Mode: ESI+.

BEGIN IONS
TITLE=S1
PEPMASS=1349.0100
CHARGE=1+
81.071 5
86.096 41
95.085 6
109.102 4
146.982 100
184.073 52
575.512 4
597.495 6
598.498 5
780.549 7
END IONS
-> By mass alone: 95.085 C7H11+, 86.096 C5H12N+. Retention 347 s.

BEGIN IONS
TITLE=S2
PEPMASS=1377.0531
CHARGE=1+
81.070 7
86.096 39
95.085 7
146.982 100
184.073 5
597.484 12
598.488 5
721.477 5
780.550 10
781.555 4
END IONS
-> By mass alone: 95.085 C7H11+, 86.096 C5H12N+, 81.070 C6H9+. Retention 357 s.

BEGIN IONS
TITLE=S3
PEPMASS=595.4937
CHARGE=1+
67.054 50 C5H7+
69.070 54 C5H9+
81.070 100 C6H9+
83.086 51 C6H11+
95.085 98 C7H11+
97.101 53 C7H13+
109.101 53 C8H13+
121.101 59 C9H13+
139.112 40 C9H15O+
203.127 40 C10H19O4+
END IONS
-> C36H67O6+; most likely C36H66O6 as [M+H]+. No structure assigned. Retention 348 s.

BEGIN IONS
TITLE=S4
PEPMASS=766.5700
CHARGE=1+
57.070 4
60.081 2
71.086 4
85.101 3
86.096 20 C5H12N+
125.000 5 C2H6O4P+
146.982 16
184.073 100 C5H15NO4P+
185.077 4
707.497 2
END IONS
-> Best ion formula, uncertain: C44H81NO7P+. Retention 352 s.

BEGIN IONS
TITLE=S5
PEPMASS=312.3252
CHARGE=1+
57.070 7 C4H9+
70.065 7 C4H8N+
73.029 7
84.082 6 C5H10N+
88.076 12 C4H10NO+
268.101 6
270.278 69 C17H36NO+
271.282 71
272.290 8
312.325 100 precursor
END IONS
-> Best ion formula, uncertain: C20H42NO+. Retention 351 s.

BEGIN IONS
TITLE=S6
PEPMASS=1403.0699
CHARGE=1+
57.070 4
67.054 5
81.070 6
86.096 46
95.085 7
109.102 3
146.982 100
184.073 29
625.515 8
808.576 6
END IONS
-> By mass alone: 95.085 C7H11+, 86.096 C5H12N+, 81.070 C6H9+. Retention 348 s.

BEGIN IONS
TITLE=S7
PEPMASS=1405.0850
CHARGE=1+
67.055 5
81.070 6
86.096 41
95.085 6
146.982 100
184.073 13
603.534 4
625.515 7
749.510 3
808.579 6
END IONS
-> By mass alone: 95.085 C7H11+, 86.096 C5H12N+, 81.070 C6H9+. Retention 357 s.

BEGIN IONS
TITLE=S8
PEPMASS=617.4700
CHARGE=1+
67.055 3
73.029 4
85.102 3
89.060 5
337.234 48 C18H34NaO4+
338.238 8
339.212 5
339.250 100 C18H36NaO4+
600.620 3
617.474 71 precursor
END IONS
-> Best ion formula, uncertain: C36H66NaO6+. Retention 355 s.

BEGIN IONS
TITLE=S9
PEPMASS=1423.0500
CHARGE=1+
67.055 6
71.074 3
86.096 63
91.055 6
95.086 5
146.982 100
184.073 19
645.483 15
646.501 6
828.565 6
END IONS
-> By mass alone: 95.086 C7H11+, 91.055 C7H7+, 86.096 C5H12N+, 67.055 C5H7+. Retention 349 s.

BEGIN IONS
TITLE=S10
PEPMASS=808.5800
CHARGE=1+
67.054 3
81.070 4 C6H9+
86.096 31 C5H12N+
95.085 4 C7H11+
125.000 5
146.982 52 C2H5NaO4P+
184.073 100
185.077 5
625.515 7
626.511 3
END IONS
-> Best ion formula, uncertain: C44H84NNaO8P+. Retention 352 s.

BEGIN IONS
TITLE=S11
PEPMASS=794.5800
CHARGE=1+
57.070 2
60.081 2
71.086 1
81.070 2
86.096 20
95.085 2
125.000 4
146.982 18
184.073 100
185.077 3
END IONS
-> Best ion formula, uncertain: C42H83NO10P+. The selected precursor is its M+2 isotope peak. Retention 352 s.

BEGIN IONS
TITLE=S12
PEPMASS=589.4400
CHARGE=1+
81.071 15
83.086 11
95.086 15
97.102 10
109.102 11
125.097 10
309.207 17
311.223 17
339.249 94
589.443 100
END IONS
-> Formula candidates: C31H61N2O8+, score 0.10. By mass alone: 125.097 C8H13O+, 109.102 C8H13+, 97.102 C7H13+, 95.086 C7H11+, 83.086 C6H11+, 81.071 C6H9+. Retention 347 s.

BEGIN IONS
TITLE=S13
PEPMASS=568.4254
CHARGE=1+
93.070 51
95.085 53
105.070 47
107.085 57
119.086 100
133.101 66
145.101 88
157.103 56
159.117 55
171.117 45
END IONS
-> By mass alone: 171.117 C13H15+, 159.117 C12H15+, 145.101 C11H13+, 133.101 C10H13+, 119.086 C9H11+, 107.085 C8H11+, 105.070 C8H9+, 95.085 C7H11+, 93.070 C7H9+. Retention 351 s.

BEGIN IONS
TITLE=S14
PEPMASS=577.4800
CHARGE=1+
67.054 26 C5H7+
69.070 39 C5H9+
81.070 70 C6H9+
83.086 30 C6H11+
95.085 40 C7H11+
97.101 27 C7H13+
121.101 29 C9H13+
123.117 38 C9H15+
147.117 100 C11H15+
165.127 48 C11H17O+
END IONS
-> Best ion formula, uncertain: C36H65O5+. A better scan would help confirm this. Retention 345 s.

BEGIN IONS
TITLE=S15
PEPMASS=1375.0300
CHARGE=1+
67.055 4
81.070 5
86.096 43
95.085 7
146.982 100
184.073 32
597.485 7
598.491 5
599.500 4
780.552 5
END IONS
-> By mass alone: 95.085 C7H11+, 86.096 C5H12N+, 81.070 C6H9+. Retention 344 s.

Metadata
Sample origin: Homo sapiens
Mass spectrometer: Q Exactive
Preparation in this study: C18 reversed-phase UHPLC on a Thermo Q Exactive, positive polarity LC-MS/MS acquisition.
Material: blood plasma
Method: C18 RP-UHPLC, positive mode, Q Exactive
Dataset: ONR HumanStudy
